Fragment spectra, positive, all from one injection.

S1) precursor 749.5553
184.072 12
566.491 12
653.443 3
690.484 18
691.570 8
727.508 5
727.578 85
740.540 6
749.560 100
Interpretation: Tentative composition C41H79N2NaO6P+. This scan alone may not settle the call. tR 325 s.

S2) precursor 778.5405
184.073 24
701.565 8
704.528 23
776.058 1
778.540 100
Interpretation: Likely formula C44H76NO8P ([M+H]+, ion C44H77NO8P+). tR 319 s.

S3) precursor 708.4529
88.112 23 C5H14N+
184.072 12
327.206 2
433.175 3
467.415 4
473.438 2
488.479 4
491.448 2
506.494 6
509.399 5
509.453 3
525.507 2
526.290 4 C24H40N5O8+ loss of C10H23NaO
526.315 5 C31H44NO6+ loss of C3H19N4NaO3
526.369 33
526.430 9
526.483 100
593.513 3
621.352 13
649.521 4
668.434 3
Interpretation: Tentative composition C34H63N5NaO9+. tR 321 s.

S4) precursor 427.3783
57.071 9
59.047 21
59.062 23
69.069 13 C5H9+
105.030 24
111.113 4
121.105 8
139.105 23
185.117 31 C10H17O3+
203.127 100 C10H19O4+
Interpretation: Likely formula C26H50O4 ([M+H]+, ion C26H51O4+). Likely class: Fatty Acyls. tR 328 s.
Chance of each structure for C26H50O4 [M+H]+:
- bis (2ethylhexyl) sebacate, CCCCC(CC)COC(=O)CCCCCCCCC(=O)OCC(CC)CCCC 0.17
- Dioctyl sebacate, CCCCCCCCOC(=O)CCCCCCCCC(=O)OCCCCCCCC 0.16
- not listed 0.67

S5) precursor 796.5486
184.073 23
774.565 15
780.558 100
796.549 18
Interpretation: Tentative composition C44H79NO9P+. tR 327 s.

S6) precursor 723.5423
146.981 1
184.073 2
458.421 1
500.480 1
540.475 22
664.468 36 C36H68NNaO6P+ loss of C3H9N
675.547 5
721.234 1
723.541 100 precursor
Interpretation: Tentatively the lipid SM 34:2;O2 (C39H77N2O6P, [M+Na]+). tR 312 s.

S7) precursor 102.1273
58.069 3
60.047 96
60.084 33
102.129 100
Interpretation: Tentative composition C6H16N+. tR 323 s.

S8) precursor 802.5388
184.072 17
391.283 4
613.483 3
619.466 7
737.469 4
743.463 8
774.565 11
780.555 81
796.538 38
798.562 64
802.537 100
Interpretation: Composition C44H78NNaO8P+; not identified further. Another ion of the same compound would help confirm this. Some main peaks are unassigned, so the spectrum may be mixed. tR 328 s.

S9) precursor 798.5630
184.073 13 C5H15NO4P+
391.282 5 C24H39O4+
613.482 4
737.471 5
774.566 13
780.556 100 C44H79NO8P+ loss of H2O
796.547 45
798.565 40 precursor
Interpretation: Probably PC 36:4;O, C44H80NO9P, as [M+H]+. tR 328 s.

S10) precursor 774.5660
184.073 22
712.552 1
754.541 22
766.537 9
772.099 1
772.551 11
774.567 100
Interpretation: Tentative composition C42H81NO9P+. tR 327 s.

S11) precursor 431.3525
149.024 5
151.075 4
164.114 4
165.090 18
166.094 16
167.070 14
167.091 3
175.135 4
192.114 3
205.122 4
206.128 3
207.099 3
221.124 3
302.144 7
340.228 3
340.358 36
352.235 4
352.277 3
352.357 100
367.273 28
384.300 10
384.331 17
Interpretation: Tentative composition C28H47O3+. This scan alone may not settle the call. Some main peaks are unassigned, so the spectrum may be mixed. tR 324 s.

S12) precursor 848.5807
184.073 35 C5H15NO4P+
540.478 6 C36H62NO2+
664.471 9 C38H67NO6P+ loss of C10H16O3
701.562 100 C44H78O4P+ loss of C4H5NO5
723.537 21
759.614 12
848.570 14 precursor
Interpretation: Likely formula C48H82NO9P ([M+H]+, ion C48H83NO9P+). tR 312 s.

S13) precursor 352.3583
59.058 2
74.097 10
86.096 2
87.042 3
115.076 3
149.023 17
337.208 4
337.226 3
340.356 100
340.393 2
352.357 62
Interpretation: Small ions: 74.097 C4H12N+. Ranked ion formulas (unconfirmed): C23H46NO+ (score 0.65, explains 36%). The first would be C23H45NO as [M+H]+. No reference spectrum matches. tR 311 s.

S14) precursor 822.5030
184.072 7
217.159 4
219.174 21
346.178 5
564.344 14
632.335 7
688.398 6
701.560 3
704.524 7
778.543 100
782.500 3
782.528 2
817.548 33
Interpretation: Tentative composition C48H69N3NaO7+. Another ion of the same compound would help confirm this. Some main peaks are unassigned, so the spectrum may be mixed. tR 320 s.

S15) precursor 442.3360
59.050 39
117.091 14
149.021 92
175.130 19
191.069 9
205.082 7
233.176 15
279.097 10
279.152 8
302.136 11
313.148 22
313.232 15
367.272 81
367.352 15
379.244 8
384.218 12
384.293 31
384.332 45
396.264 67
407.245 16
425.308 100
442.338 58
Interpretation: Mass differences fit NH3 to 425.308. Small ions: 59.050 C3H7O+. No formula scored well. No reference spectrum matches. tR 303 s.

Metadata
Method: QTOF positive mode
Run type: pooled QC
Study: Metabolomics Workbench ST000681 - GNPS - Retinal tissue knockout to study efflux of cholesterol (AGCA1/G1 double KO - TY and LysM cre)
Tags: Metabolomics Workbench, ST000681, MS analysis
